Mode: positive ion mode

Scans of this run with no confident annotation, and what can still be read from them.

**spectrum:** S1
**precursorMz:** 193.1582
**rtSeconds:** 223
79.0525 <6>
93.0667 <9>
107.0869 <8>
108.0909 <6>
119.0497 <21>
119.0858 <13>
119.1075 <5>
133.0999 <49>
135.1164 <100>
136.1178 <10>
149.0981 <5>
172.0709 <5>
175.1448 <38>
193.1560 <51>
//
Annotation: By mass alone: 135.1164 C10H15+, 133.0999 C10H13+. No confident formula. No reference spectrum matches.

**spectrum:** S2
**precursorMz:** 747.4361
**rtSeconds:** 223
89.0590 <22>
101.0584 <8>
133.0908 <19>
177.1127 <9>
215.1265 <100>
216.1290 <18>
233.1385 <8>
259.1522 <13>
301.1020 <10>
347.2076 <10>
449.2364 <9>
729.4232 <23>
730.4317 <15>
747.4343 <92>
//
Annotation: Best ion formula, uncertain: C34H67O17+. This ion alone may not settle the call.
Fragment ions: 747.4343 C34H67O17+ (precursor); 729.4232 C34H65O16+ (loss of H2O); 259.1522 C13H23O5+; 215.1265 C11H19O4+; 101.0584 C5H9O2+; 89.0590 C4H9O2+

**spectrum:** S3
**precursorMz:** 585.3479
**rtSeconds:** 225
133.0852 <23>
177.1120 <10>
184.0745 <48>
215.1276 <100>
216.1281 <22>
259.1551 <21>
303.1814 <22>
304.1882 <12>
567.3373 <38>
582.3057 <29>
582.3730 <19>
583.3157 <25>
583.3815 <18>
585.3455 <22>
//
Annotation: By mass alone: 133.0852 C6H13O3+. No confident formula. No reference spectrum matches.

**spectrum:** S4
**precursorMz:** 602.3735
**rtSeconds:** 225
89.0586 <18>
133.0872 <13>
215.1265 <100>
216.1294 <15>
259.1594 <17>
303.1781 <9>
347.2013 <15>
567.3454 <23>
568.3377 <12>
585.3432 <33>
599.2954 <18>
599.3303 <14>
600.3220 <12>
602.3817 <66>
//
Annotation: Precursor loses NH3 to 585.3432. By mass alone: 89.0586 C4H9O2+. No confident formula. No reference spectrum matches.

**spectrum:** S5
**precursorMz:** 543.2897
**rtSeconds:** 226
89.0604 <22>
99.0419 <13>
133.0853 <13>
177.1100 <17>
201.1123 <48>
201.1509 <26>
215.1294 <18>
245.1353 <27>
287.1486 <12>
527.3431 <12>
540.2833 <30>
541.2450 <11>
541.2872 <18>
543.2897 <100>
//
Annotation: By mass alone: 133.0853 C6H13O3+. No confident formula. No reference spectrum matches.

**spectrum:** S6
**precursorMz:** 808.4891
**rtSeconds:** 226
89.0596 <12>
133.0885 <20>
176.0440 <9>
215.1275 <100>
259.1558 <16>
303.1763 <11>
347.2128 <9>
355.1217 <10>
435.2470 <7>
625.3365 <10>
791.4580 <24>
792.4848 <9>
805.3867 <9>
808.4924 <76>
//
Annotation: Precursor loses NH3 to 791.4580. By mass alone: 89.0596 C4H9O2+. No confident formula. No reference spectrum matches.

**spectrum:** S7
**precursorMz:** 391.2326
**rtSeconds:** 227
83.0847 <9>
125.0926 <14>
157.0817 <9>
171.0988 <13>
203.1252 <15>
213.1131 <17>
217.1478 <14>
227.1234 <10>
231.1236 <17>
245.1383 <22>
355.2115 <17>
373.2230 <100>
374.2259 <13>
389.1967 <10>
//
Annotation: Best ion formula, uncertain: C19H35O8+. A better scan would help confirm this.

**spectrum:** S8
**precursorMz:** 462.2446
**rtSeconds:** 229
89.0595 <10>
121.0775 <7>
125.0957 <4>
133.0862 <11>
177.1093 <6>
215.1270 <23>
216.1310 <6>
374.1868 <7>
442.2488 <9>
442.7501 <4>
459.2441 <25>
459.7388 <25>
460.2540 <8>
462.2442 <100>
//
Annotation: By mass alone: 125.0957 C8H13O+, 89.0595 C4H9O2+. No confident formula. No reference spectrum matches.

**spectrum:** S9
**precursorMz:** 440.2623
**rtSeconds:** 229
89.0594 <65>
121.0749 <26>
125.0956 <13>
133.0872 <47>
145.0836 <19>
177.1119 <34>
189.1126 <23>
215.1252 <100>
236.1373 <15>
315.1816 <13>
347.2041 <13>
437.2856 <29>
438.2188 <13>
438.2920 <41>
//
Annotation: By mass alone: 125.0956 C8H13O+, 121.0749 C7H9N2+, 89.0594 C4H9O2+. No confident formula. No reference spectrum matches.

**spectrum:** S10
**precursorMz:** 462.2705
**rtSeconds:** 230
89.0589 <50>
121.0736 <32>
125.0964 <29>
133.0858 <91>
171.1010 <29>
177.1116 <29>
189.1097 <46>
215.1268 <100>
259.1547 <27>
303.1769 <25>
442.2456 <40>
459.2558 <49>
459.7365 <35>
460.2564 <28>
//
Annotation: Best ion formula, uncertain: C22H40NO9+. The call may need more than this one scan.
Fragment ions: 215.1268 C11H19O4+; 177.1116 C8H17O4+; 171.1010 C9H15O3+; 133.0858 C6H13O3+; 125.0964 C8H13O+; 89.0589 C4H9O2+

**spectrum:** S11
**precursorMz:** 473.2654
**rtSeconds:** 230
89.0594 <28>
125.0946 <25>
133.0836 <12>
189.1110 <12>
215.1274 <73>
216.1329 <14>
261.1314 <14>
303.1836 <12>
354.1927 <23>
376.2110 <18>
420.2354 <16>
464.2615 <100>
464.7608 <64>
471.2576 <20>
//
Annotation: By mass alone: 89.0594 C4H9O2+. No confident formula. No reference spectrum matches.

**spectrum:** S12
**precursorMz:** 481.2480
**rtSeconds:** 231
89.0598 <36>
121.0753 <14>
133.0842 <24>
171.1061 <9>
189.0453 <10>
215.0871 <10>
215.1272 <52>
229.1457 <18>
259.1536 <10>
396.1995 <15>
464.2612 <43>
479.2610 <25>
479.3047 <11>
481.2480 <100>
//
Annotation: By mass alone: 121.0753 C7H9N2+, 89.0598 C4H9O2+. No confident formula. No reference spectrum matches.

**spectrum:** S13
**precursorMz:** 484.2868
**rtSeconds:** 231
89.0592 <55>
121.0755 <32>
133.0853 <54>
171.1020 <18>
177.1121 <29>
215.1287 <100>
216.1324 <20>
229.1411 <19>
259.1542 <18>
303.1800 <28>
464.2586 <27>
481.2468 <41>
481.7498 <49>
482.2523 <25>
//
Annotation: By mass alone: 133.0853 C6H13O3+, 121.0755 C7H9N2+, 89.0592 C4H9O2+. No confident formula. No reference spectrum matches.

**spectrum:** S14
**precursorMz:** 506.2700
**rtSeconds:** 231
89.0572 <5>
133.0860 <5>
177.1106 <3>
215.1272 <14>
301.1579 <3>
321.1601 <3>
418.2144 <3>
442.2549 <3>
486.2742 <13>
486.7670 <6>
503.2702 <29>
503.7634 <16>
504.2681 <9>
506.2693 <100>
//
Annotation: By mass alone: 133.0860 C6H13O3+. No confident formula. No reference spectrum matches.

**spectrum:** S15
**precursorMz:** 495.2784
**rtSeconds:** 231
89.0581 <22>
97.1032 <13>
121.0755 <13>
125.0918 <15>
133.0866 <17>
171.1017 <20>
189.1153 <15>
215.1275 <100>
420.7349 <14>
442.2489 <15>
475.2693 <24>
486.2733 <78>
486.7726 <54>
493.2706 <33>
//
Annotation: Best ion formula, uncertain: C23H43O11+. A better scan would help confirm this. Some main peaks are unassigned, so the spectrum may be mixed.
